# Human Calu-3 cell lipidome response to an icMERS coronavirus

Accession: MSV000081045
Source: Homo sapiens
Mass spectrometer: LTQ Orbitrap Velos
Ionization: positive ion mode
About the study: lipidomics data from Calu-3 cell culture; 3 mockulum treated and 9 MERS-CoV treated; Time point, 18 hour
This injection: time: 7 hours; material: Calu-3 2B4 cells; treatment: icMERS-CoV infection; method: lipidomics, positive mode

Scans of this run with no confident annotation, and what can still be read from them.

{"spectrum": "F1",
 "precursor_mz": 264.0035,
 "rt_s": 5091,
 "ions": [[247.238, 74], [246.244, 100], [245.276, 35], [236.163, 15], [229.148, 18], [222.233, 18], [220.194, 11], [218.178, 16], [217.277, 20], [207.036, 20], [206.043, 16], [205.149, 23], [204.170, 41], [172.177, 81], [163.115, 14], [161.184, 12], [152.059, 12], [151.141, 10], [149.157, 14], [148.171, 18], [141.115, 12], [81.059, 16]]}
Likely inorganic or metal-containing ion. A better scan would help confirm this.

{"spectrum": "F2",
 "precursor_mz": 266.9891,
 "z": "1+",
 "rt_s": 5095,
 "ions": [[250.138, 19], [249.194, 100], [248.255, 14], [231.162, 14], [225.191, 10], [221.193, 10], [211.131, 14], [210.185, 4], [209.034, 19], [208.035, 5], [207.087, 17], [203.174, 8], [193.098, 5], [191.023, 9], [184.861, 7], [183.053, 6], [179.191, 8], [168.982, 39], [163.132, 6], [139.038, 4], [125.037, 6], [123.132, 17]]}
Likely inorganic or metal-containing ion. A better scan would help confirm this.

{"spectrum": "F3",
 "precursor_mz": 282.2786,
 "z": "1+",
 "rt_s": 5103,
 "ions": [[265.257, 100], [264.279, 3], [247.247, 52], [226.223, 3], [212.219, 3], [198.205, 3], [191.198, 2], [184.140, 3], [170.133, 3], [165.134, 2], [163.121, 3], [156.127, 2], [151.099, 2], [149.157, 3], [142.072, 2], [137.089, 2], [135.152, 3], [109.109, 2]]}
Best ion formula, uncertain: C18H36NO+. Much of the strong signal is not assigned to this ion.

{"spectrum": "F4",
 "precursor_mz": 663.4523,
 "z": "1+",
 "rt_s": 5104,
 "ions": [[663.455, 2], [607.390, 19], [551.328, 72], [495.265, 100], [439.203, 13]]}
[M+H]+ of C42H63O4P; best candidate, uncertain: Tris(2,4-di-tert-butylphenyl)phosphate, CC(C)(C)c1ccc(OP(=O)(Oc2ccc(C(C)(C)C)cc2C(C)(C)C)Oc2ccc(C(C)(C)C)cc2C(C)(C)C)c(C(C)(C)C)c1.
Assigned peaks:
  m/z 663.455 C42H64O4P+ precursor
  m/z 607.390 C38H56O4P+ (C4H8 lost)
  m/z 551.328 C34H48O4P+
  m/z 495.265 C30H40O4P+
  m/z 439.203 C26H32O4P+
Possible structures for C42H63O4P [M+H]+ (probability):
  54% Tris(2,4-di-tert-butylphenyl)phosphate, CC(C)(C)c1ccc(OP(=O)(Oc2ccc(C(C)(C)C)cc2C(C)(C)C)Oc2ccc(C(C)(C)C)cc2C(C)(C)C)c(C(C)(C)C)c1
  4% tris(3,5-ditert-butylphenyl) phosphate, CC(C)(C)c1cc(OP(=O)(Oc2cc(C(C)(C)C)cc(C(C)(C)C)c2)Oc2cc(C(C)(C)C)cc(C(C)(C)C)c2)cc(C(C)(C)C)c1
  42% none of these

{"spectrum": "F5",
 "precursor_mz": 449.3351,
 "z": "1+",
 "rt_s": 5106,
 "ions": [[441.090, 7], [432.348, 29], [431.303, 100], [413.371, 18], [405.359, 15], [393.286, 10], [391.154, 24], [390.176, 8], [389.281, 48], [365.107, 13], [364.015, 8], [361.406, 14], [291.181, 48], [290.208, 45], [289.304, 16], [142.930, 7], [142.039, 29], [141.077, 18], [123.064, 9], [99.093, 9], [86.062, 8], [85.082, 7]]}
Best ion formula, uncertain: C26H45N2O4+. A better scan would help confirm this.

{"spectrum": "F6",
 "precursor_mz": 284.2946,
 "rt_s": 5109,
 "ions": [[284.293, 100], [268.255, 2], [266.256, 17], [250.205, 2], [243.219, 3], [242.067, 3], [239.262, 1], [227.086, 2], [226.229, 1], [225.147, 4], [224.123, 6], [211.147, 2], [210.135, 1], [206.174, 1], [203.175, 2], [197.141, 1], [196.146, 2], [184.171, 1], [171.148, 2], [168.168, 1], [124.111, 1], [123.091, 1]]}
Best ion formula, uncertain: C18H38NO+.

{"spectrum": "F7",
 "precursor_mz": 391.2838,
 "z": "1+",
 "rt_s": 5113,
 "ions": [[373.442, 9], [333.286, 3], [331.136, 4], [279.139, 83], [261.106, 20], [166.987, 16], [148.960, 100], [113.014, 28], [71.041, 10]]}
Composition C24H39O4+; not identified further. A better scan would help confirm this. Much of the strong signal is not assigned to this ion.

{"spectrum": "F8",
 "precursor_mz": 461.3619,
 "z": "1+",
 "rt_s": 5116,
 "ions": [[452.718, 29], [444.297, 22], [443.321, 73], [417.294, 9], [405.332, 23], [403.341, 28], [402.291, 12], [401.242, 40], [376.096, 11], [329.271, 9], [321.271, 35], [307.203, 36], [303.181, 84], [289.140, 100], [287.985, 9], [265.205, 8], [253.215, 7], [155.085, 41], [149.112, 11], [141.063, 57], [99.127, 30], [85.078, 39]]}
Best ion formula, uncertain: C29H49O4+. A better scan would help confirm this. Much of the strong signal is not assigned to this ion.

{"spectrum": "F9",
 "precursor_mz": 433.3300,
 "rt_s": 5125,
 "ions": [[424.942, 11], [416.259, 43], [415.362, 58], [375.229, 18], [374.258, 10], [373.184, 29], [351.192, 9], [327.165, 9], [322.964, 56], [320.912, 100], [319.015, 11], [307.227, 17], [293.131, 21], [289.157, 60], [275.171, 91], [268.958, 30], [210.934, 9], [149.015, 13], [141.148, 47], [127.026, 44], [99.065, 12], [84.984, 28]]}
Best ion formula, uncertain: C27H45O4+. Much of the strong signal is not assigned to this ion.

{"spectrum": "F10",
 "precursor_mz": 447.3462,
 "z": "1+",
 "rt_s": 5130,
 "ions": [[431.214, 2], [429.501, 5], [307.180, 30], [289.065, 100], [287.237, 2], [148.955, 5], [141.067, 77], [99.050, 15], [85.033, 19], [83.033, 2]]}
Best ion formula, uncertain: C28H47O4+. A better scan would help confirm this. Much of the strong signal is not assigned to this ion.

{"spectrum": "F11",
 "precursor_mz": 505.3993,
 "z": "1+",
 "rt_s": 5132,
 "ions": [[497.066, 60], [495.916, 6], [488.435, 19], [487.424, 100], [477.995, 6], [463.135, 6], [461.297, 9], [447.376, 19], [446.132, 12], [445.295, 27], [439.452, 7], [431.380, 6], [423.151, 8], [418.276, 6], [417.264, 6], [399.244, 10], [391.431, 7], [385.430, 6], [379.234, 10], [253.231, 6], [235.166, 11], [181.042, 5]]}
Best ion formula, uncertain: C30H53N2O4+. A better scan would help confirm this.

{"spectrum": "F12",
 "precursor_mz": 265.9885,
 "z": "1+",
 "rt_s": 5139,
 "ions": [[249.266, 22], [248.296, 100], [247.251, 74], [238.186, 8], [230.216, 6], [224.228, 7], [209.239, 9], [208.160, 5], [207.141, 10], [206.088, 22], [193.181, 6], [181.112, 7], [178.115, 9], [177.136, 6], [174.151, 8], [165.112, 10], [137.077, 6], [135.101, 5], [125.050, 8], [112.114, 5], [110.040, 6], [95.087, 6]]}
Likely inorganic or metal-containing ion. A better scan would help confirm this.

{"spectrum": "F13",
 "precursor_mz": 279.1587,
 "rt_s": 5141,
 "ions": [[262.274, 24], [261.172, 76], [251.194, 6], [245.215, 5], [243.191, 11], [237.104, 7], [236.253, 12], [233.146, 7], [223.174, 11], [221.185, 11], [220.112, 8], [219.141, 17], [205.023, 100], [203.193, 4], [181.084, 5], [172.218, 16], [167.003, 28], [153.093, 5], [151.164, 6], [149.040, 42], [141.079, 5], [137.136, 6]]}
Composition C16H23O4+; not identified further. A better scan would help confirm this. Much of the strong signal is not assigned to this ion.

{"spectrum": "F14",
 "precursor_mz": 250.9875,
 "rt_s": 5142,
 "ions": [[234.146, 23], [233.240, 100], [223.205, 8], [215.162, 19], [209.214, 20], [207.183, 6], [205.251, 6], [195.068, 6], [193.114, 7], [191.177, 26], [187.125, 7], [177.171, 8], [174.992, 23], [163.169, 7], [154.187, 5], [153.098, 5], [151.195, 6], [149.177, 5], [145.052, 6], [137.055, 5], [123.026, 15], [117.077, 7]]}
Likely inorganic or metal-containing ion. A better scan would help confirm this.

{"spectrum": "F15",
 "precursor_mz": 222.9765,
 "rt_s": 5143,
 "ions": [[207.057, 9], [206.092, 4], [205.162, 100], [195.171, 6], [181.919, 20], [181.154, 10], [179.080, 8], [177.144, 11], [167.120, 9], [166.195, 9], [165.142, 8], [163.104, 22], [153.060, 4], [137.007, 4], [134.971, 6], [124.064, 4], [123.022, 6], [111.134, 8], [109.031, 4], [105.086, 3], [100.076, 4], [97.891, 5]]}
Likely inorganic or metal-containing ion. A better scan would help confirm this.

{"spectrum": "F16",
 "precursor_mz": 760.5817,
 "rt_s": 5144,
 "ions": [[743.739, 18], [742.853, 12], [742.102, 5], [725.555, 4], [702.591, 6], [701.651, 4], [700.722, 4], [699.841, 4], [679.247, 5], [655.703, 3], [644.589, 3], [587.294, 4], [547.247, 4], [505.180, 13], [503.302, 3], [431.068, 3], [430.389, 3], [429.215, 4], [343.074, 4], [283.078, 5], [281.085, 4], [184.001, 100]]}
Tentatively the lipid PC 34:1 (C42H82NO8P, [M+H]+).
Assigned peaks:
  m/z 184.001 C3H7NO6P+

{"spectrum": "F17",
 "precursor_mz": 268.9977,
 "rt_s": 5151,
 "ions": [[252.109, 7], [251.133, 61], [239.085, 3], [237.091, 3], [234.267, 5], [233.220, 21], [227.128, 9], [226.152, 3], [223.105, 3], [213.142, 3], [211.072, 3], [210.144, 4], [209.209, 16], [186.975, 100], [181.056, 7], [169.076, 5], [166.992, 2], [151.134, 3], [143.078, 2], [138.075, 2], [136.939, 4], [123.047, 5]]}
Likely salt cluster ion: C6H9O6Na4+. A better scan would help confirm this.

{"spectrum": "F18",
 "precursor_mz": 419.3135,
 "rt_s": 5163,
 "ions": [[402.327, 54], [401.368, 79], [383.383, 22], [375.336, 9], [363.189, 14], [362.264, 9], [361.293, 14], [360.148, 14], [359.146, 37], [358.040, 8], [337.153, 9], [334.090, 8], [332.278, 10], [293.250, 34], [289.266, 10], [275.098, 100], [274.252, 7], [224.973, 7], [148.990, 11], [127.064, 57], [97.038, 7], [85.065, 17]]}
Best ion formula, uncertain: C26H43O4+. A better scan would help confirm this.

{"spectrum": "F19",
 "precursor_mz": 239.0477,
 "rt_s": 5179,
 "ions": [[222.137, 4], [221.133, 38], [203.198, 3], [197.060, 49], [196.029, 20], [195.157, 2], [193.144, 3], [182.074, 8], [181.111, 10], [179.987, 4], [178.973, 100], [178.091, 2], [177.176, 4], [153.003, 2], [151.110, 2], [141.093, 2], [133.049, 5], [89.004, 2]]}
Likely inorganic or metal-containing ion. A better scan would help confirm this.

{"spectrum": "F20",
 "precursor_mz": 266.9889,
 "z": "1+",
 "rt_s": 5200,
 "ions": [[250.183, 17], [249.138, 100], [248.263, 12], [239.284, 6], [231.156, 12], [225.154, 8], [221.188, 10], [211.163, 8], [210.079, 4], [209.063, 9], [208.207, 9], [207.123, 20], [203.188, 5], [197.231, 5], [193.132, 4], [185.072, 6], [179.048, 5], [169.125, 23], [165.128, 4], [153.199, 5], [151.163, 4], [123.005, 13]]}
Likely inorganic or metal-containing ion. A better scan would help confirm this.

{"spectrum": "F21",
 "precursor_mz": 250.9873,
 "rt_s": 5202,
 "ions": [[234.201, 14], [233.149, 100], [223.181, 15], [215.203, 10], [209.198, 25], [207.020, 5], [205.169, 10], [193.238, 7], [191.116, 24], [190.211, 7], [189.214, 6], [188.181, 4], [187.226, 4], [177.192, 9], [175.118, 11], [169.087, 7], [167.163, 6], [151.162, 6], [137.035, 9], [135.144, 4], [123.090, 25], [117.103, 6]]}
Likely inorganic or metal-containing ion. A better scan would help confirm this.

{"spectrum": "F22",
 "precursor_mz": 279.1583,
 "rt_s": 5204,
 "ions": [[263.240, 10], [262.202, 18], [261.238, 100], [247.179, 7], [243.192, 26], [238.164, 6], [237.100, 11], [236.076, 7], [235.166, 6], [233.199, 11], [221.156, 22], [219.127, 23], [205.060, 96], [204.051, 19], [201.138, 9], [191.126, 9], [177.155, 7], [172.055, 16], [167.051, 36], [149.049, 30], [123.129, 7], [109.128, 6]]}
Composition C16H23O4+; not identified further. A better scan would help confirm this. Much of the strong signal is not assigned to this ion.
